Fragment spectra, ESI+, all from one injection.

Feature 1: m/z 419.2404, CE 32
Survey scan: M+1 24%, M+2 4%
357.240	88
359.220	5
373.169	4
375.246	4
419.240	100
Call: Composition C22H36NaO6+; not identified further. This scan alone may not settle the call. Estimated probability 0.95. RT 13.3 min.
Peak formulas, by exact mass: 357.240 C21H34NaO3+ (loss of CH2O3); 359.220 C20H32NaO4+ (loss of C2H4O2); 419.240 C22H36NaO6+ precursor

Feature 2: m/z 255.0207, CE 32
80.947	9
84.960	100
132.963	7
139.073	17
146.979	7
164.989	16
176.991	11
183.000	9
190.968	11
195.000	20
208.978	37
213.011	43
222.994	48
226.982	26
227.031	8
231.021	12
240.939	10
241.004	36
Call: Probably not a sample metabolite as such: calcium adduct ion, CaC6H15O6S+. Estimated probability 0.57. The spectrum may be mixed. RT 13.3 min.

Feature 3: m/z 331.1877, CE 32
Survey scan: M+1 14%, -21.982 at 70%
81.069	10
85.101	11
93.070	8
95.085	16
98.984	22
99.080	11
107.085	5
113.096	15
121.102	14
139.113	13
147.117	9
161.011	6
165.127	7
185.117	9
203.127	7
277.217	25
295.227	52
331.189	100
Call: Fragments with one fitting formula: 165.127 C11H17O+, 147.117 C11H15+, 121.102 C9H13+, 113.096 C7H13O+, 99.080 C6H11O+, 95.085 C7H11+, 93.070 C7H9+, 85.101 C6H13+, 81.069 C6H9+. RT 13.3 min.

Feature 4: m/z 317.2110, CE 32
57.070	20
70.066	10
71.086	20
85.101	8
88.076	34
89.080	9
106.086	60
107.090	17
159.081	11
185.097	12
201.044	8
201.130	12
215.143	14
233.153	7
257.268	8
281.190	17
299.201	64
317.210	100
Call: Losses from the precursor: H2O to 299.201. Fragments with one fitting formula: 106.086 C4H12NO2+, 88.076 C4H10NO+, 85.101 C6H13+, 71.086 C5H11+, 70.066 C4H8N+, 57.070 C4H9+. The spectrum may be mixed. RT 13.3 min.

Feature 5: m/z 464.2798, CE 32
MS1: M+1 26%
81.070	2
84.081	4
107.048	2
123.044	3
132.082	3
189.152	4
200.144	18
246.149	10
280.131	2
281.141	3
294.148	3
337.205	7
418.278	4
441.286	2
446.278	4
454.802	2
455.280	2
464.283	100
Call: Ion C29H38NO4+, likely [M+H]+ of C29H37NO4; structure open. Estimated probability 0.84. RT 13.3 min.
Peak formulas, by exact mass: 81.070 C6H9+; 84.081 C5H10N+; 107.048 C7H7O+; 123.044 C7H7O2+; 132.082 C9H10N+; 189.152 C13H19N+•; 200.144 C14H18N+; 246.149 C15H20NO2+; 281.141 C18H19NO2+•; 337.205 C22H27NO2+•; 464.283 C29H38NO4+ precursor

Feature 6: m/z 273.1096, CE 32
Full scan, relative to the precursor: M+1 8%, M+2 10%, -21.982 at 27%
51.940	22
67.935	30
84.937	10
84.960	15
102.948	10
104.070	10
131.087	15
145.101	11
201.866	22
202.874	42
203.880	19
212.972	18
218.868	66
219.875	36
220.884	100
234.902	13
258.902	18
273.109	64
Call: Reads as inorganic or metal-containing ion. Estimated probability 0.80. RT 13.3 min.

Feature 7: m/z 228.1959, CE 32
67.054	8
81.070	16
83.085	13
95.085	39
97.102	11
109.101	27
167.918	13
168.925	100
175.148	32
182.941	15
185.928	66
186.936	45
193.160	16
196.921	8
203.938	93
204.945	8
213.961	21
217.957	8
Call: Composition C13H26NO2+; not identified further. This scan alone may not settle the call. Some main peaks are unassigned, so the spectrum may be mixed. The spectrum may be mixed. RT 13.3 min.

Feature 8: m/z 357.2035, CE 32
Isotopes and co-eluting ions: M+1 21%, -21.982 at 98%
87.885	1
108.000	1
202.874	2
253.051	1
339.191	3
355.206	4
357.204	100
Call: Tentative composition C20H30NaO4+. This scan alone may not settle the call. RT 13.3 min.

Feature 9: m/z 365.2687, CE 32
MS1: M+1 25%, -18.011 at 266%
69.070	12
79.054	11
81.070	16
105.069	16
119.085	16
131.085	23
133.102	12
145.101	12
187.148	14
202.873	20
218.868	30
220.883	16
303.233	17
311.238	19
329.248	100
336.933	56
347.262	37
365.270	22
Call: [M+H-H2O]+ of C22H38O5; a weak lead is 7(RS)-7-F2t-dihomo-IsoP (LMFA03110363), CCCCCC=CCC1C(O)CC(O)C1C=CC(O)CCCCCC(=O)O or something close to it. Estimated probability 0.52. RT 13.3 min.
Peak formulas, by exact mass: 69.070 C5H9+; 79.054 C6H7+; 81.070 C6H9+; 105.069 C8H9+; 119.085 C9H11+; 131.085 C10H11+; 133.102 C10H13+; 145.101 C11H13+; 187.148 C14H19+; 303.233 C20H31O2+ (loss of C2H6O2); 311.238 C22H31O+ (loss of 3 H2O); 329.248 C22H33O2+ (loss of 2 H2O); 365.270 C22H37O4+ precursor

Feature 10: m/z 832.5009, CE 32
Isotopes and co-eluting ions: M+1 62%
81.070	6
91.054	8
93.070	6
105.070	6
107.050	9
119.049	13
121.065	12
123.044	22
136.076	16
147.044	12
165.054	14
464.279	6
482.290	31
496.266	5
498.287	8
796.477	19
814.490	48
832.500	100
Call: Losses from the precursor: H2O to 814.490. Fragments with one fitting formula: 136.076 C8H10NO+, 123.044 C7H7O2+, 121.065 C8H9O+, 107.050 C7H7O+, 105.070 C8H9+, 93.070 C7H9+, 91.054 C7H7+, 81.070 C6H9+. RT 13.3 min.

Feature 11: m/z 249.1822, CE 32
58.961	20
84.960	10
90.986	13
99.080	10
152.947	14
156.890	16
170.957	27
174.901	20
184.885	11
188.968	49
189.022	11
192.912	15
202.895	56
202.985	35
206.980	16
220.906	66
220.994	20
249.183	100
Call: Reads as inorganic or metal-containing ion. Estimated probability 0.80. The spectrum may be mixed. RT 13.3 min.

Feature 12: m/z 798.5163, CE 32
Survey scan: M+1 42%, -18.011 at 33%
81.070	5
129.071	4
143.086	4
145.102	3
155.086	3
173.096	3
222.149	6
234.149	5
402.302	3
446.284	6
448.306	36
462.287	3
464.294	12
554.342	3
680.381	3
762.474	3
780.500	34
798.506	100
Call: Fragments with one fitting formula: 155.086 C12H11+, 143.086 C11H11+, 81.070 C6H9+. RT 13.3 min.

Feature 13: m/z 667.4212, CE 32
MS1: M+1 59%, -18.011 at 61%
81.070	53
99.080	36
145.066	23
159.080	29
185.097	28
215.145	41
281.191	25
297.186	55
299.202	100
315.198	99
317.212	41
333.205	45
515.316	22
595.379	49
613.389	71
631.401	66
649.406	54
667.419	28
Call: Tentative composition C40H59O8+. This scan alone may not settle the call. Estimated probability 0.78. RT 13.3 min.
Peak formulas, by exact mass: 81.070 C6H9+; 99.080 C6H11O+; 145.066 C10H9O+; 159.080 C11H11O+; 281.191 C20H25O+; 297.186 C20H25O2+; 317.212 C20H29O3+; 595.379 C40H51O4+ (loss of H8O4); 613.389 C40H53O5+ (loss of 3 H2O); 631.401 C40H55O6+ (loss of 2 H2O); 667.419 C40H59O8+ precursor

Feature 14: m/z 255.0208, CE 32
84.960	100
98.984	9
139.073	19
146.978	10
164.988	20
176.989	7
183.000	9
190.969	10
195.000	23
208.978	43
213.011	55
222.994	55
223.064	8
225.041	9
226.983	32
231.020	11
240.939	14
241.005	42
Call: Probably not a sample metabolite as such: calcium adduct ion, CaC6H15O6S+. Estimated probability 0.57. The spectrum may be mixed. RT 13.3 min.

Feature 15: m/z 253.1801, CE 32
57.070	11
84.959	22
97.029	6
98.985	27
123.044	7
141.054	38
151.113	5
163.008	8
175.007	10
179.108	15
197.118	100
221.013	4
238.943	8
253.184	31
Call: Ion C15H25O3+, likely [M+H]+ of C15H24O3; structure open. Estimated probability 0.90. The spectrum may be mixed. RT 13.3 min.
Peak formulas, by exact mass: 57.070 C4H9+; 97.029 C5H5O2+; 123.044 C7H7O2+; 141.054 C7H9O3+; 151.113 C10H15O+; 179.108 C11H15O2+ (loss of C4H10O); 197.118 C11H17O3+ (loss of C4H8)
Possible structures for C15H24O3 [M+H]+ (probability): 5,7-ditert-butyl-8-oxabicyclo[3.2.1]octane-3,6-dione, CC(C)(C)C1C(=O)C2(C(C)(C)C)CC(=O)CC1O2, p=0.09; CC(C)(C)CC(=O)C=CC=CC(=O)OC(C)(C)C (in silico), p=0.04; not listed, p=0.87

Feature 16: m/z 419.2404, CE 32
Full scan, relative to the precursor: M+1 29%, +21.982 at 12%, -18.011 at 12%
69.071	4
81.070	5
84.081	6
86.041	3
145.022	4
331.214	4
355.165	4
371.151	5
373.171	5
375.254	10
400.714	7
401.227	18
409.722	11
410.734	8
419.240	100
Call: Fragments with one fitting formula: 84.081 C5H10N+, 81.070 C6H9+. RT 13.4 min.

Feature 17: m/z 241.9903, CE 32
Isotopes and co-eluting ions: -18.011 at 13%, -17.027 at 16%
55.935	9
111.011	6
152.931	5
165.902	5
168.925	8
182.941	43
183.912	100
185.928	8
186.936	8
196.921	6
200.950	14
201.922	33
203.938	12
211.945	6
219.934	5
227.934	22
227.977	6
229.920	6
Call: Reads as inorganic or metal-containing ion. Estimated probability 0.80. RT 13.4 min.

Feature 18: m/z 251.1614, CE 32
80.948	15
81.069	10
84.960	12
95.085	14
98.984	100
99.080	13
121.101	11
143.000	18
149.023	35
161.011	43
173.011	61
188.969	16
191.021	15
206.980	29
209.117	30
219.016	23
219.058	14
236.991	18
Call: Tentative composition C13H24NaO3+. Another ion of the same compound would help confirm this. The spectrum may be mixed. RT 13.4 min.

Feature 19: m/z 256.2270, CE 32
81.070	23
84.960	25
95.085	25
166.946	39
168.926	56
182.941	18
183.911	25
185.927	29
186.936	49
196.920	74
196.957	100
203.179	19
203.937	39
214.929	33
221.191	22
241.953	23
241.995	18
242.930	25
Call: Tentative composition C15H30NO2+. Some main peaks are unassigned, so the spectrum may be mixed. The spectrum may be mixed. RT 13.4 min.

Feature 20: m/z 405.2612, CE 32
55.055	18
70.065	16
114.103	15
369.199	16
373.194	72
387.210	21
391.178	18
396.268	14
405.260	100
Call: Fragments with one fitting formula: 114.103 C5H12N3+, 70.065 C4H8N+, 55.055 C4H7+. The spectrum may be mixed. RT 13.4 min.

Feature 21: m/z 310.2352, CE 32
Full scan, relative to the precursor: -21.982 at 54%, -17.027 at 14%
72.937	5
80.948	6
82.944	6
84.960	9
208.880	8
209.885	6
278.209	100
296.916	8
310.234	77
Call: [M+Na]+ of C16H33NO3; a weak lead is Lauryl diethanolamide, CCCCCCCCCCCC(=O)N(CCO)CCO or something close to it. Another ion of the same compound would help confirm this. Estimated probability 0.50. RT 13.4 min.
Peak formulas, by exact mass: 278.209 C15H29NNaO2+ (loss of CH4O); 310.234 C16H33NNaO3+ precursor

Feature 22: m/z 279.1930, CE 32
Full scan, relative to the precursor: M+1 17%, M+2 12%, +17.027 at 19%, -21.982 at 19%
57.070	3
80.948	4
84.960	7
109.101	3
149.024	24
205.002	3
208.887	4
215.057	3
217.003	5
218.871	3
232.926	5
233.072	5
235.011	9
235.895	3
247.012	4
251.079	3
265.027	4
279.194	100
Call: Tentative composition C15H28NaO3+. Another ion of the same compound would help confirm this. RT 13.4 min.

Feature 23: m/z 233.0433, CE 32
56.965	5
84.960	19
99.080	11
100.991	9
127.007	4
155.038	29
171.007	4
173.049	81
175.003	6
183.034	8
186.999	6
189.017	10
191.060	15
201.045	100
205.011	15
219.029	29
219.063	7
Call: No confident match or formula. The spectrum may be mixed. RT 13.4 min.

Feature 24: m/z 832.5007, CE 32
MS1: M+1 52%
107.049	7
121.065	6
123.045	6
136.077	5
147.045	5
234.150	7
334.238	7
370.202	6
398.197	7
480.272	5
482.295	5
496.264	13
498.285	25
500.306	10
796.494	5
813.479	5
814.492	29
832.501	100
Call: Losses from the precursor: H2O to 814.492. Fragments with one fitting formula: 121.065 C8H9O+, 107.049 C7H7O+. RT 13.4 min.

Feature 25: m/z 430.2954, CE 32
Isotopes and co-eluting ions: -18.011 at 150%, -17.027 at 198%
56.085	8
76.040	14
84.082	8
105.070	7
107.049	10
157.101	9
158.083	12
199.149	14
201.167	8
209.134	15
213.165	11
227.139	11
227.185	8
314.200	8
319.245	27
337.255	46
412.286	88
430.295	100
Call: [M+H-2H2O]+ of C26H43NO6; best candidate, uncertain: glycocholic acid, CC(CCC(=O)NCC(=O)O)C1CCC2C3C(O)CC4CC(O)CCC4(C)C3CC(O)C12C. This scan alone may not settle the call. Estimated probability 0.51. RT 13.4 min.
Peak formulas, by exact mass: 76.040 C2H6NO2+; 84.082 C5H10N+; 105.070 C8H9+; 107.049 C7H7O+; 157.101 C12H13+; 199.149 C15H19+; 209.134 C16H17+; 412.286 C26H38NO3+ (loss of H2O); 430.295 C26H40NO4+ precursor
Possible structures for C26H43NO6 [M+H-2H2O]+ (probability): glycocholic acid, CC(CCC(=O)NCC(=O)O)C1CCC2C3C(O)CC4CC(O)CCC4(C)C3CC(O)C12C, p=0.51; CC(CCC(=O)NCC(=O)O)C1CCC2C3(O)CCC4CC(O)CCC4(C)C3CC(O)C12C, p=0.06; not listed, p=0.43

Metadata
Species: Homo sapiens
Instrument: Thermo Q Exactive HF-X Orbitrap
Birth outcome: Live birth
Clinical group: low semen quality
Material: seminal plasma
Run details: chromatography: Reversed phase; Acquity UPLC HSS T3 C18 (100 x 2.1mm, 1.8um); seminal quality: LSQ
Data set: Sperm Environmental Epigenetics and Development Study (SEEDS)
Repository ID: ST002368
